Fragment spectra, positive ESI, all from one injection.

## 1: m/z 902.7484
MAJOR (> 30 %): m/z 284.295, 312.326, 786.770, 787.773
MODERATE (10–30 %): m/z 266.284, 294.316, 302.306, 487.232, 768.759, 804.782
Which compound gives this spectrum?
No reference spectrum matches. No formula scored well. Eluted at 23.1 min.

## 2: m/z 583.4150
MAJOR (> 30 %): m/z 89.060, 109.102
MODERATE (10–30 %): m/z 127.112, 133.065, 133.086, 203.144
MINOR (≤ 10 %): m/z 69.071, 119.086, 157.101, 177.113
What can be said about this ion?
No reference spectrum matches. No formula scored well. By mass alone: 157.101 C12H13+, 119.086 C9H11+, 109.102 C8H13+, 89.060 C4H9O2+, 69.071 C5H9+. Often a marker: 89.060 (polyethylene glycol unit); isomers are possible. Eluted at 23.3 min.

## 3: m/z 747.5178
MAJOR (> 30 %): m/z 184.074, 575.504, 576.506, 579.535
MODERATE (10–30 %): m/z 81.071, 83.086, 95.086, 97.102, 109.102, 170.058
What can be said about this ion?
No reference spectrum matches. No formula scored well. By mass alone: 109.102 C8H13+, 97.102 C7H13+, 95.086 C7H11+, 83.086 C6H11+, 81.071 C6H9+. Eluted at 23.4 min.

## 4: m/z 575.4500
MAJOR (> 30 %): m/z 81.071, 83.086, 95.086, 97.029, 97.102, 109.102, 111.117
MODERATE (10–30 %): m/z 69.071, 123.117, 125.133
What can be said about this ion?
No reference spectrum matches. Tentative formulas, best first: C32H63O8+, score 0.27. By mass alone: 125.133 C9H17+, 123.117 C9H15+, 111.117 C8H15+, 109.102 C8H13+, 97.102 C7H13+, 97.029 C5H5O2+, 95.086 C7H11+, 83.086 C6H11+, 81.071 C6H9+, 69.071 C5H9+. Eluted at 22.9 min.

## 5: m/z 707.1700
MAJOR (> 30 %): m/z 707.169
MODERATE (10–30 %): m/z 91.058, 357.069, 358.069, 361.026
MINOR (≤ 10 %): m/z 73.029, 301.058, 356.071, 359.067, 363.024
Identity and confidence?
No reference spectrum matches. No formula scored well. By mass alone: 73.029 C3H5O2+. Eluted at 23.4 min.

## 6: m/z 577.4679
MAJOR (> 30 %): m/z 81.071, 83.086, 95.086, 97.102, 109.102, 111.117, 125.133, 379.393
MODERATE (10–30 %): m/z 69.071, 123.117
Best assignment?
[M+H]+ of C32H64O8; probably CC(O)CCCCCCCCCCCCCCCCCCCCCC(O)CCOC1OC(CO)C(O)C(O)C1O or a near isomer. Class: Fatty Acyls. Eluted at 23.4 min.
Peak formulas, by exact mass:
  69.071 C5H9+
  81.071 C6H9+
  83.086 C6H11+
  95.086 C7H11+
  97.102 C7H13+
  109.102 C8H13+
  111.117 C8H15+
  123.117 C9H15+
  125.133 C9H17+
  379.393 C26H51O+
Ranked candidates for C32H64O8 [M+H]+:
  CC(O)CCCCCCCCCCCCCCCCCCCCCC(O)CCOC1OC(CO)C(O)C(O)C1O: 0.39
  something else: 0.61

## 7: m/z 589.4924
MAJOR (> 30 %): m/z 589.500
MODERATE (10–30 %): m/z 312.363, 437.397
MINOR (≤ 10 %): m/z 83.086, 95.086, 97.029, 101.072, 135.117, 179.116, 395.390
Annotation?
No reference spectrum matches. No formula scored well. By mass alone: 101.072 C4H9N2O+, 97.029 C5H5O2+, 95.086 C7H11+. Eluted at 23.1 min.

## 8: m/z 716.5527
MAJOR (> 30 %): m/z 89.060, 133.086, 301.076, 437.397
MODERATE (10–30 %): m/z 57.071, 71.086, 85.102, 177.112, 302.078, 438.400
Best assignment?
Tentatively CCCCCCCCCCCCCCOCCOCCOCCOCCOCCOCCOCCOCCOCCOCCOCCO or a related isomer (C36H74O12, [M+NH4]+). Class: Organooxygen compounds. Eluted at 23.2 min.
Peak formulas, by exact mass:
  57.071 C4H9+
  71.086 C5H11+
  85.102 C6H13+
  89.060 C4H9O2+
  133.086 C6H13O3+
  177.112 C8H17O4+
Ranked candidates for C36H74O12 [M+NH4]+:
  CCCCCCCCCCCCCCOCCOCCOCCOCCOCCOCCOCCOCCOCCOCCOCCO: 0.38
  CCCCCCCCCCCCOCC(CC)OCCOCCOCCOCCOCCOCCOCCOCCOCCOCCO: 0.09
  CCCCCCCCCCCCOCCCCOCCOCCOCCOCCOCCOCCOCCOCCOCCOCCO: 0.04
  CCCCCCCCOCCOCCOCCOCCOCCOCCOCCOCCOCCOCCOCCOCCCCCC: 0.03
  something else: 0.46

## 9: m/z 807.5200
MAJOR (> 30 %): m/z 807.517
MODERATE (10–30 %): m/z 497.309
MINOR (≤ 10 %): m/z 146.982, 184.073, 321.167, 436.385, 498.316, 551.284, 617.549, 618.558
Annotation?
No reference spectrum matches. No formula scored well. Eluted at 22.8 min.

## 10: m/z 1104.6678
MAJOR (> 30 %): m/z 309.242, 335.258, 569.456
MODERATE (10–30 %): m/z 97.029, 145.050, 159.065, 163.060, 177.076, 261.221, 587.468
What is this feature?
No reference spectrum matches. No formula scored well. By mass alone: 97.029 C5H5O2+. Eluted at 22.7 min.

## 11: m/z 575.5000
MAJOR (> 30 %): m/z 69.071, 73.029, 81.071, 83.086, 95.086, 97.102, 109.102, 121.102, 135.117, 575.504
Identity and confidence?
C37H67O4+; most likely C37H68O5 as [M+H-H2O]+. No structure assigned. Eluted at 23.5 min.
Peak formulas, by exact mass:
  69.071 C5H9+
  73.029 C3H5O2+
  81.071 C6H9+
  83.086 C6H11+
  95.086 C7H11+
  97.102 C7H13+
  109.102 C8H13+
  121.102 C9H13+
  135.117 C10H15+
  575.504 C37H67O4+ (precursor)

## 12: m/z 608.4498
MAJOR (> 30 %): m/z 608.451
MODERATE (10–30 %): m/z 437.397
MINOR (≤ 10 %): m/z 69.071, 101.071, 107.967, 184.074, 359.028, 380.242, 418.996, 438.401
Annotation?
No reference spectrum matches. No formula scored well. By mass alone: 101.071 C4H9N2O+, 69.071 C5H9+. Eluted at 23.1 min.

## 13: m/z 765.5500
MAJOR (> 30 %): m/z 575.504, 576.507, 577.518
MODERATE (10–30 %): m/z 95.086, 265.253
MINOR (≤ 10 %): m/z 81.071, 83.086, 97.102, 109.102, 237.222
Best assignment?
Tentative composition C40H79NO10P+. The selected precursor is its M+1 isotope peak. Eluted at 23.2 min.

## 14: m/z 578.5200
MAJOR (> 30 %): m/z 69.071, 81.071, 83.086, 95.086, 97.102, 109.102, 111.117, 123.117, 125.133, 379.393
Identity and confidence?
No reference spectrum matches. No formula scored well. By mass alone: 125.133 C9H17+, 123.117 C9H15+, 111.117 C8H15+, 109.102 C8H13+, 97.102 C7H13+, 95.086 C7H11+, 83.086 C6H11+, 81.071 C6H9+, 69.071 C5H9+. Eluted at 23.5 min.

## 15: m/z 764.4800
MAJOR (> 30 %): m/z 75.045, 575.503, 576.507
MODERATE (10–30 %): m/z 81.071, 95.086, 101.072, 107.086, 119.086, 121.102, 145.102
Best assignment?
Tentative composition C38H70NO14+. Eluted at 22.7 min.
Peak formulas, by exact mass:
  75.045 C3H7O2+
  81.071 C6H9+
  95.086 C7H11+
  107.086 C8H11+
  119.086 C9H11+
  121.102 C9H13+
  145.102 C11H13+

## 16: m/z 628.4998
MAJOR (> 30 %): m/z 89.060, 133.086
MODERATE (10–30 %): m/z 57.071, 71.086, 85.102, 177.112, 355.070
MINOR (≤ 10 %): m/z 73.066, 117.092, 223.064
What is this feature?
C32H70NO10+; most likely C32H66O10 as [M+NH4]+. No structure assigned. Class: Organooxygen compounds. Eluted at 23.1 min.
Peak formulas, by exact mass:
  57.071 C4H9+
  71.086 C5H11+
  73.066 C4H9O+
  85.102 C6H13+
  89.060 C4H9O2+
  117.092 C6H13O2+
  133.086 C6H13O3+
  177.112 C8H17O4+
Ranked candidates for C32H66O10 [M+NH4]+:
  CCCCCCCCCCCCCCOCCOCCOCCOCCOCCOCCOCCOCCOCCO: 0.30
  something else: 0.70

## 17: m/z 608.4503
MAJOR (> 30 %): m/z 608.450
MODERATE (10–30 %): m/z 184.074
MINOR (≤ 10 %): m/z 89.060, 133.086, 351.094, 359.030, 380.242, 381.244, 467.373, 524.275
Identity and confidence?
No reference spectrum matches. Tentative formulas, best first: C33H63NNaO7+, score 0.49. By mass alone: 89.060 C4H9O2+. Eluted at 23.5 min.

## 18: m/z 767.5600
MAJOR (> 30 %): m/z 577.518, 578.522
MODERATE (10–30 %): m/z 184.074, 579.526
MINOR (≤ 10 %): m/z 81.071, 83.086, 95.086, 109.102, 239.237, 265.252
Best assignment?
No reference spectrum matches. No formula scored well. By mass alone: 109.102 C8H13+, 95.086 C7H11+, 83.086 C6H11+, 81.071 C6H9+. Eluted at 23.3 min.

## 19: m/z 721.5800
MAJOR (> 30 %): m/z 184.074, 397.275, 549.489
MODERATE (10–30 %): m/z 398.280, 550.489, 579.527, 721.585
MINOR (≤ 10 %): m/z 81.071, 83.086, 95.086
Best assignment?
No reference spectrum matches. No formula scored well. By mass alone: 95.086 C7H11+, 83.086 C6H11+, 81.071 C6H9+. Eluted at 23.4 min.

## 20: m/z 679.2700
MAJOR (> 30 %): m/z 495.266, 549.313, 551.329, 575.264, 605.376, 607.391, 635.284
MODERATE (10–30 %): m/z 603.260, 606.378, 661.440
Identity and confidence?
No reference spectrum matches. No formula scored well. Mass differences fit CO2 to 635.284. Eluted at 22.9 min.

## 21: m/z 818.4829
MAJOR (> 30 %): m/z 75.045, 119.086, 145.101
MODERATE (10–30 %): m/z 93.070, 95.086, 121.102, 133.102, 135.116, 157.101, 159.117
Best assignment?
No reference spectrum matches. No formula scored well. By mass alone: 157.101 C12H13+, 145.101 C11H13+, 133.102 C10H13+, 121.102 C9H13+, 119.086 C9H11+, 95.086 C7H11+, 93.070 C7H9+, 75.045 C3H7O2+. Eluted at 22.7 min.

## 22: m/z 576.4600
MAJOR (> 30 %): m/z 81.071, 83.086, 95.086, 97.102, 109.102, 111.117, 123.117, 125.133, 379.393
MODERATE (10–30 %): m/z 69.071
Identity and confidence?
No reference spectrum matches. Tentative formulas, best first: C35H62NO5+, score 0.36. By mass alone: 125.133 C9H17+, 123.117 C9H15+, 111.117 C8H15+, 109.102 C8H13+, 97.102 C7H13+, 95.086 C7H11+, 83.086 C6H11+, 81.071 C6H9+, 69.071 C5H9+. Eluted at 22.8 min.

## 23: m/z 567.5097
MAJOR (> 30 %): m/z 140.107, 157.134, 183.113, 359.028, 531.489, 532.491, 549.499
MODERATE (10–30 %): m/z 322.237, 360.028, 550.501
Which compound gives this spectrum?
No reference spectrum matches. Tentative formulas, best first: C34H67N2O4+, score 0.94. If right, neutral C34H66N2O4, [M+H]+. Assuming C34H67N2O4+: fragments: 531.489 C34H63N2O2+, 183.113 C9H15N2O2+, 157.134 C8H17N2O+, 140.107 C8H14NO+. Mass differences fit 2 H2O to 531.489. Eluted at 23.4 min.

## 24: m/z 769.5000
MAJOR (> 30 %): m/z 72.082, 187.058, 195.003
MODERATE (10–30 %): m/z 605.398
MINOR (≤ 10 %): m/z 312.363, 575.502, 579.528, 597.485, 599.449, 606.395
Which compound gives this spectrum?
C40H75NaO10P+; most likely C40H75O10P as [M+Na]+. No structure assigned. Class: Glycerophospholipids. Eluted at 22.8 min.
Peak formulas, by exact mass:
  187.058 C6H12NaO5+
  195.003 C3H9NaO6P+
  575.502 C35H68NaO4+
  605.398 C33H59NaO6P+

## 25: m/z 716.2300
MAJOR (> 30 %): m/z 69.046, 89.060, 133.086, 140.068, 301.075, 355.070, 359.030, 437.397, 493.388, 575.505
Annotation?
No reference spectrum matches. No formula scored well. By mass alone: 89.060 C4H9O2+, 69.046 C3H5N2+. Often a marker: 89.060 (polyethylene glycol unit); isomers are possible. Eluted at 23.5 min.

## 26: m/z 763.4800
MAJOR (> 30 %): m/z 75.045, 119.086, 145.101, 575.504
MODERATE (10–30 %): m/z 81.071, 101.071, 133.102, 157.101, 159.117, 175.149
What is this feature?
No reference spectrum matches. No formula scored well. By mass alone: 159.117 C12H15+, 157.101 C12H13+, 145.101 C11H13+, 133.102 C10H13+, 119.086 C9H11+, 101.071 C4H9N2O+, 81.071 C6H9+, 75.045 C3H7O2+. Eluted at 22.7 min.

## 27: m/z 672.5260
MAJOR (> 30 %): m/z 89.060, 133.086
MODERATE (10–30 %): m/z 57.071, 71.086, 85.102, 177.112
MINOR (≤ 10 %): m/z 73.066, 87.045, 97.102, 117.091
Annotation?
Tentatively CCCCCCCCCCCCCCOCCOCCOCCOCCOCCOCCOCCOCCOCCOCCO or a related isomer (C34H70O11, [M+NH4]+). Class: Organooxygen compounds. Eluted at 23.1 min.
Peak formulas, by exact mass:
  57.071 C4H9+
  71.086 C5H11+
  73.066 C4H9O+
  85.102 C6H13+
  87.045 C4H7O2+
  89.060 C4H9O2+
  97.102 C7H13+
  117.091 C6H13O2+
  133.086 C6H13O3+
  177.112 C8H17O4+
Ranked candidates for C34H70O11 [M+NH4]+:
  CCCCCCCCCCCCCCOCCOCCOCCOCCOCCOCCOCCOCCOCCOCCO: 0.59
  something else: 0.41

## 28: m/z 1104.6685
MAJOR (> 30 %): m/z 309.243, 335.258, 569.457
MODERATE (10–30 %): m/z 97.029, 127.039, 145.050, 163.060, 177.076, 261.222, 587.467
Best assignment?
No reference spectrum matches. No formula scored well. By mass alone: 97.029 C5H5O2+. Eluted at 23.3 min.

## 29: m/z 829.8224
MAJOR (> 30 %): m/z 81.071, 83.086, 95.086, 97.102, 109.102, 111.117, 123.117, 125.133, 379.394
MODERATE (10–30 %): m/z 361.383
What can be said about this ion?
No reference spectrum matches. No formula scored well. By mass alone: 125.133 C9H17+, 123.117 C9H15+, 111.117 C8H15+, 109.102 C8H13+, 97.102 C7H13+, 95.086 C7H11+, 83.086 C6H11+, 81.071 C6H9+. Eluted at 23.1 min.

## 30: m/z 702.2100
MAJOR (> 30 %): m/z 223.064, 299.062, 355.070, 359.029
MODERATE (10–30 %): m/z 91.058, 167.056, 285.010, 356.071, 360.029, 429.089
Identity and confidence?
Reads as siloxane background ion. Eluted at 23.2 min.

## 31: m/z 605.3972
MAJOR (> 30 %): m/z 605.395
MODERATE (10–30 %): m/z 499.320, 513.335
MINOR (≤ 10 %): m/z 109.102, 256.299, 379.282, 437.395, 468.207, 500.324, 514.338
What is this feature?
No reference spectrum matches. No formula scored well. By mass alone: 109.102 C8H13+. Eluted at 23.3 min.

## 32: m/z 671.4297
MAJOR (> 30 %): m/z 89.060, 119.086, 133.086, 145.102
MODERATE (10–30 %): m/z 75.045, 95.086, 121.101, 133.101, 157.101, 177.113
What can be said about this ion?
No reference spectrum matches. No formula scored well. By mass alone: 157.101 C12H13+, 145.102 C11H13+, 133.101 C10H13+, 121.101 C9H13+, 119.086 C9H11+, 95.086 C7H11+, 89.060 C4H9O2+, 75.045 C3H7O2+. Often a marker: 89.060 (polyethylene glycol unit); isomers are possible. Eluted at 22.7 min.

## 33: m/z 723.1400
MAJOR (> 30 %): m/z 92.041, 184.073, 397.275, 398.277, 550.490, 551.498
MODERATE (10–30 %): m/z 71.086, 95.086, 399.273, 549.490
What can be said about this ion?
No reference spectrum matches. No formula scored well. By mass alone: 95.086 C7H11+, 71.086 C5H11+. Eluted at 23.5 min.

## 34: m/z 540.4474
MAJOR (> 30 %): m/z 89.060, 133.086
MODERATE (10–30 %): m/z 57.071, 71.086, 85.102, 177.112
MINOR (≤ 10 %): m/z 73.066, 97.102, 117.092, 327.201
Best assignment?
Tentatively CCCCCCCCCCCCCCOCCOCCOCCOCCOCCOCCOCCO or a related isomer (C28H58O8, [M+NH4]+). Eluted at 23.1 min.
Peak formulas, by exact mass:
  57.071 C4H9+
  71.086 C5H11+
  73.066 C4H9O+
  85.102 C6H13+
  97.102 C7H13+
  117.092 C6H13O2+
  327.201 C14H31O8+
Ranked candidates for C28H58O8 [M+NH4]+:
  CCCCCCCCCCCCCCOCCOCCOCCOCCOCCOCCOCCO: 0.54
  something else: 0.46

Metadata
Organism or sample type: Nostoc punctiforme
Mass spectrometer: Q Exactive
Preparation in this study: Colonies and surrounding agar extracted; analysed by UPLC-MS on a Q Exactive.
Genotype: wild type
Extract: colony and surrounding agar
Strain: ATCC 29133 (PCC 73102)
Study: Nostoc punctiforme ATCC 29133
